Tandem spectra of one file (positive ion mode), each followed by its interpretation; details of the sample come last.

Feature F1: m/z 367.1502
S (above 40% of base peak) | 367.1523 [C17H23N2O7+ (precursor)]
M (10-40%) | 144.0807 [C10H10N+] 156.0808 [C11H10N+] 184.0761 [C12H10NO+ (C5H13NO6 lost)] 188.0705 [C11H10NO2+ (C6H13NO5 lost)] 202.0865 [C12H12NO2+ (C5H11NO5 lost)] 229.0985 230.0816 [C13H12NO3+ (C4H11NO4 lost)] 247.1079 [C13H15N2O3+ (C4H8O4 lost)] 321.1077 [C15H17N2O6+ (C2H6O lost)] 349.1033 349.1411 350.1279
W (below 10%) | 130.0652 [C9H8N+] 136.0762 [C8H10NO+] 159.0808 [C11H11O+] 168.0662 [C8H10NO3+ (C9H13NO4 lost)] 170.0606 [C11H8NO+ (C6H15NO6 lost)] 259.1077 [C14H15N2O3+ (C3H8O4 lost)] 277.1202 303.0965 305.1143 [C15H17N2O5+ (C2H6O2 lost)] 314.1031 [C17H16NO5+ (2 H2O + NH3 lost)] 321.1468 331.0912 331.1293 [C17H19N2O5+ (2 H2O lost)] 332.1140 [C17H18NO6+ (H2O + NH3 lost)] 349.0630
-> Composition C17H23N2O7+; not identified further. Estimated probability 1.00. Elutes at 1.3 min.

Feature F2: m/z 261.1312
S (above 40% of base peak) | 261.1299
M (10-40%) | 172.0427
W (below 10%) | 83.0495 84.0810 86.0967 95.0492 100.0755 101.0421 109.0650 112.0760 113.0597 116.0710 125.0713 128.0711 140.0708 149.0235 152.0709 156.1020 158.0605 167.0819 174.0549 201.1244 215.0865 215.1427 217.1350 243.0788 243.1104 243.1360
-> Composition C10H22NaO6+; not identified further. This ion alone may not settle the call. Elutes at 1.3 min.

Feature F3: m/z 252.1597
S (above 40% of base peak) | 252.1600 [C14H22NO3+ (precursor)]
M (10-40%) | 124.0758 [C7H10NO+ (C7H12O2 lost)] 234.1126
W (below 10%) | 83.0492 [C5H7O+ (C9H15NO2 lost)] 86.0967 [C5H12N+ (C9H10O3 lost)] 87.0444 [C4H7O2+ (C10H15NO lost)] 88.0760 [C4H10NO+ (C10H12O2 lost)] 108.0809 [C7H10N+ (C7H12O3 lost)] 111.0442 [C6H7O2+ (C8H15NO lost)] 136.0619 146.0603 146.0810 [C6H12NO3+ (C8H10 lost)] 152.0706 [C8H10NO2+ (C6H12O lost)] 166.0861 [C9H12NO2+ (C5H10O lost)] 166.1231 [C10H16NO+ (C4H6O2 lost)] 188.0702 188.1069 [C12H14NO+ (C2H8O2 lost)] 190.0865 [C11H12NO2+ (C3H10O lost)] 192.1018 [C11H14NO2+ (C3H8O lost)] 192.1390 [C12H18NO+ (C2H4O2 lost)] 193.0976 194.1189 206.0820 206.1175 [C12H16NO2+ (C2H6O lost)] 208.0609 216.1031 234.0749 234.1472
-> Best ion formula, uncertain: C14H22NO3+. Estimated probability 0.69. Elutes at 1.4 min.

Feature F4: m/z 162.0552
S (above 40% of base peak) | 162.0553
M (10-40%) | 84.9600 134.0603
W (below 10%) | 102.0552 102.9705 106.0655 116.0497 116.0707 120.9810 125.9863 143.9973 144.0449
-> C9H8NO2+; most likely C9H7NO2 as [M+H]+. No structure assigned. Elutes at 1.5 min.

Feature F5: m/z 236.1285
S (above 40% of base peak) | 236.1284 [C13H18NO3+ (precursor)]
W (below 10%) | 84.0811 [C5H10N+ (C8H8O3 lost)] 86.0603 [C4H8NO+ (C9H10O2 lost)] 88.0759 [C4H10NO+ (C9H8O2 lost)] 95.0491 [C6H7O+ (C7H11NO2 lost)] 99.0439 [C5H7O2+ (C8H11NO lost)] 102.0915 [C5H12NO+ (C8H6O2 lost)] 113.0599 [C6H9O2+ (C7H9NO lost)] 121.0763 124.0759 [C7H10NO+ (C6H8O2 lost)] 132.1017 [C6H14NO2+ (C7H4O lost)] 146.0812 [C6H12NO3+ (C7H6 lost)] 150.0915 [C9H12NO+ (C4H6O2 lost)] 160.1334 162.0917 [C10H12NO+ (C3H6O2 lost)] 172.1123 [C12H14N+ (CH2O2 + H2O lost)] 174.1283 [C12H16N+ (CH2O3 lost)] 176.0705 [C10H10NO2+ (C3H8O lost)] 176.1070 [C11H14NO+ (C2H4O2 lost)] 178.0863 [C10H12NO2+ (C3H6O lost)] 190.0858 [C11H12NO2+ (C2H6O lost)] 190.1224 [C12H16NO+ (CH2O2 lost)] 192.1018 [C11H14NO2+ (C2H4O lost)] 200.0704 208.0980 [C11H14NO3+ (C2H4 lost)] 218.0819 218.1181 [C13H16NO2+ (H2O lost)] 218.1543
-> C13H18NO3+; most likely C13H17NO3 as [M+H]+. No structure assigned. Estimated probability 0.82. Elutes at 1.6 min.

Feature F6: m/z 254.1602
S (above 40% of base peak) | 87.0442 [C4H7O2+ (C6H17NO4 lost)] 163.0967 [C7H15O4+ (C3H9NO2 lost)] 209.1023 [C8H17O6+ (C2H7N lost)]
M (10-40%) | 89.0598 [C4H9O2+ (C6H15NO4 lost)] 103.0390 [C4H7O3+ (C6H17NO3 lost)] 191.0917 [C8H15O5+ (C2H9NO lost)] 208.0950 236.0551 236.0911 236.1283 236.1634
W (below 10%) | 77.0600 [C3H9O2+ (C7H15NO4 lost)] 84.0811 103.0755 [C5H11O2+ (C5H13NO4 lost)] 114.0665 124.0761 133.0860 [C6H13O3+ (C4H11NO3 lost)] 152.0710 [C8H10NO2+ (C2H14O4 lost)] 164.0708 164.1074 [C10H14NO+ (H10O5 lost)] 180.0655 190.0868 194.0813 194.1180 208.0608 208.1339 218.0813 237.1244
-> C10H24NO6+; most likely C10H20O6 as [M+NH4]+. No structure assigned. Estimated probability 0.78. Elutes at 1.6 min.

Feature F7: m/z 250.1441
S (above 40% of base peak) | 250.1445 [C14H20NO3+ (precursor)]
W (below 10%) | 84.0446 [C4H6NO+ (C10H14O2 lost)] 126.0551 [C6H8NO2+ (C8H12O lost)] 130.0412 [C9H6O+•] 150.0918 [C9H12NO+ (C5H8O2 lost)] 154.0865 [C8H12NO2+ (C6H8O lost)] 156.1385 160.1119 [C11H14N+ (C3H6O3 lost)] 162.0917 [C10H12NO+ (C4H8O2 lost)] 174.1495 176.1066 [C11H14NO+ (C3H6O2 lost)] 186.0916 [C12H12NO+ (C2H8O2 lost)] 188.1261 190.0865 [C11H12NO2+ (C3H8O lost)] 190.1226 [C12H16NO+ (C2H4O2 lost)] 192.1027 [C11H14NO2+ (C3H6O lost)] 197.0812 204.1014 [C12H14NO2+ (C2H6O lost)] 204.1366 206.0807 [C11H12NO3+ (C3H8 lost)] 206.1170 [C12H16NO2+ (C2H4O lost)] 214.1232 [C14H16NO+ (2 H2O lost)] 215.0922 222.1128 [C12H16NO3+ (C2H4 lost)] 232.0612 232.0959 232.1338 [C14H18NO2+ (H2O lost)] 232.1705
-> Composition C14H20NO3+; not identified further. Estimated probability 1.00. Elutes at 1.6 min.

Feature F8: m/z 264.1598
S (above 40% of base peak) | 264.1600 [C15H22NO3+ (precursor)]
W (below 10%) | 83.0494 [C5H7O+ (C10H15NO2 lost)] 99.0439 [C5H7O2+ (C10H15NO lost)] 124.0760 [C7H10NO+ (C8H12O2 lost)] 138.0552 [C7H8NO2+ (C8H14O lost)] 141.0549 [C7H9O3+ (C8H13N lost)] 160.1125 [C11H14N+ (C4H8O3 lost)] 172.1113 [C12H14N+ (C3H8O3 lost)] 174.0918 [C11H12NO+ (C4H10O2 lost)] 174.1281 [C12H16N+ (C3H6O3 lost)] 176.1071 [C11H14NO+ (C4H8O2 lost)] 178.0866 [C10H12NO2+ (C5H10O lost)] 190.0868 [C11H12NO2+ (C4H10O lost)] 196.0970 [C10H14NO3+ (C5H8 lost)] 200.1073 [C13H14NO+ (C2H8O2 lost)] 202.1235 [C13H16NO+ (C2H6O2 lost)] 204.1013 [C12H14NO2+ (C3H8O lost)] 218.1174 [C13H16NO2+ (C2H6O lost)] 219.1136 220.1329 [C13H18NO2+ (C2H4O lost)] 222.1132 [C12H16NO3+ (C3H6 lost)] 229.0718 236.0916 246.0755 246.0880 246.1118 246.1529 247.1090
-> Best ion formula, uncertain: C15H22NO3+. This scan alone may not settle the call. Estimated probability 0.72. Elutes at 1.7 min.

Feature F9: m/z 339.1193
S (above 40% of base peak) | 321.1081 [C15H17N2O6+ (H2O lost)] 339.1189 [C15H19N2O7+ (precursor)]
M (10-40%) | 152.0710 [C8H10NO2+ (C7H9NO5 lost)] 240.1531 259.1134 275.0997 [C11H17NO7+•] 277.1195 [C14H17N2O4+ (CH2O3 lost)] 279.0981 [C13H15N2O5+ (C2H4O2 lost)] 293.1115 303.0968 321.1453 322.0935 [C15H16NO7+ (NH3 lost)] 322.1354
W (below 10%) | 83.0494 [C5H7O+] 124.0757 [C7H10NO+] 136.0759 [C8H10NO+] 164.0710 [C9H10NO2+ (C6H9NO5 lost)] 173.0970 [C12H13O+ (C3H6N2O6 lost)] 204.1022 [C12H14NO2+ (C3H5NO5 lost)] 215.0699 [C13H11O3+ (C2H8N2O4 lost)] 218.0818 [C12H12NO3+ (C3H7NO4 lost)] 231.1147 232.0970 [C13H14NO3+ (C2H5NO4 lost)] 276.0873 [C14H14NO5+ (CH5NO2 lost)] 277.1534 278.1037 [C14H16NO5+ (CH3NO2 lost)] 293.1446 304.0850
-> C15H19N2O7+; most likely C15H18N2O7 as [M+H]+. No structure assigned. Estimated probability 0.86. Elutes at 1.7 min.

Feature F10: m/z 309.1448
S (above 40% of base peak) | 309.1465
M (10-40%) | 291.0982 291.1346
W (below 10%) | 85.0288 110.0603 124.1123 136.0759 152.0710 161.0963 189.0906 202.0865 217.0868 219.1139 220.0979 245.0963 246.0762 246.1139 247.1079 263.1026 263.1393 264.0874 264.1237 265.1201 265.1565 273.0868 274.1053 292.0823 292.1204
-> Composition C15H21N2O5+; not identified further. Elutes at 1.8 min.

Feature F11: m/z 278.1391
S (above 40% of base peak) | 278.1400 [C15H20NO4+ (precursor)]
W (below 10%) | 83.0496 [C5H7O+ (C10H13NO3 lost)] 99.0441 [C5H7O2+ (C10H13NO2 lost)] 126.0916 [C7H12NO+ (C8H8O3 lost)] 130.0654 [C9H8N+ (C6H12O4 lost)] 142.0868 [C7H12NO2+ (C8H8O2 lost)] 155.0702 [C8H11O3+ (C7H9NO lost)] 163.0866 175.0874 178.0866 [C10H12NO2+ (C5H8O2 lost)] 179.0703 [C10H11O3+ (C5H9NO lost)] 197.0822 216.1389 [C14H18NO+ (CH2O3 lost)] 218.1183 [C13H16NO2+ (C2H4O2 lost)] 225.0758 228.0663 232.0965 [C13H14NO3+ (C2H6O lost)] 232.1333 [C14H18NO2+ (CH2O2 lost)] 233.1296 234.1505 243.0875 246.1124 [C14H16NO3+ (CH4O lost)] 250.1081 [C13H16NO4+ (C2H4 lost)] 260.0580 260.0934 260.1294 [C15H18NO3+ (H2O lost)] 260.1661 261.0909
-> C15H20NO4+; most likely C15H19NO4 as [M+H]+. No structure assigned. Estimated probability 0.79. Elutes at 1.8 min.

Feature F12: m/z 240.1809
S (above 40% of base peak) | 89.0599 [C4H9O2+ (C6H17NO3 lost)] 103.0391 [C4H7O3+ (C6H19NO2 lost)] 195.1229 [C8H19O5+ (C2H7N lost)]
M (10-40%) | 133.0861
W (below 10%) | 107.0704 [C4H11O3+ (*OCCOCCO)] 121.0497 [C4H9O4+ (C6H17NO lost)] 151.0967 [C6H15O4+ (*OCCOCCOCCO)] 165.0759 177.0762 177.1123 [C8H17O4+ (C2H9NO lost)]
-> [M+NH4]+ of C10H22O5, probably 3,6,9,12-Tetraoxatetradecan-1-ol, CCOCCOCCOCCOCCO. Estimated probability 0.71. Elutes at 1.8 min.
Possible structures for C10H22O5 [M+NH4]+ (probability): 3,6,9,12-Tetraoxatetradecan-1-ol, CCOCCOCCOCCOCCO: 0.71 | other: 0.29

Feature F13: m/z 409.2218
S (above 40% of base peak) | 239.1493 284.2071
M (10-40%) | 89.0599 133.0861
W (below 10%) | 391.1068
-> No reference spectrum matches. No formula scored well. Low-mass fragments fit 133.0861 C6H13O3+, 89.0599 C4H9O2+. Commonly read as 133.0861 (polyethylene glycol unit), though other structures fit. Elutes at 1.8 min.

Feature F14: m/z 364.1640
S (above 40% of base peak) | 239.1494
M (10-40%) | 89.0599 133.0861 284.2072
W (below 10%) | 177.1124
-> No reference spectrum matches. Ranked ion formulas (unconfirmed): C14H27N3O6P+, score 0.31. Neutral losses: SO3 to 284.2072. Low-mass fragments fit 133.0861 C6H13O3+, 89.0599 C4H9O2+. Commonly read as 133.0861 (polyethylene glycol unit), 89.0599 (polyethylene glycol unit), though other structures fit. Elutes at 1.9 min.

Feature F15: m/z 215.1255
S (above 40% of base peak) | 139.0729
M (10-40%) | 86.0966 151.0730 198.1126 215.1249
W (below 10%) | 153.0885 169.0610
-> Tentatively 2-N,4-N-bis(methoxymethyl)-1,3,5-triazine-2,4,6-triamine, COCNc1nc(N)nc(NCOC)n1 or a related isomer (C7H14N6O2, [M+H]+). Estimated probability 0.50. Elutes at 1.9 min.
Possible structures for C7H14N6O2 [M+H]+ (probability): 2-N,2-N-bis(methoxymethyl)-1,3,5-triazine-2,4,6-triamine, COCN(COC)c1nc(N)nc(N)n1: 0.30 | 2-N,4-N-bis(methoxymethyl)-1,3,5-triazine-2,4,6-triamine, COCNc1nc(N)nc(NCOC)n1: 0.30 | other: 0.40

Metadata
Source given for the study: environmental samples
Acquired on: Q Exactive
Sample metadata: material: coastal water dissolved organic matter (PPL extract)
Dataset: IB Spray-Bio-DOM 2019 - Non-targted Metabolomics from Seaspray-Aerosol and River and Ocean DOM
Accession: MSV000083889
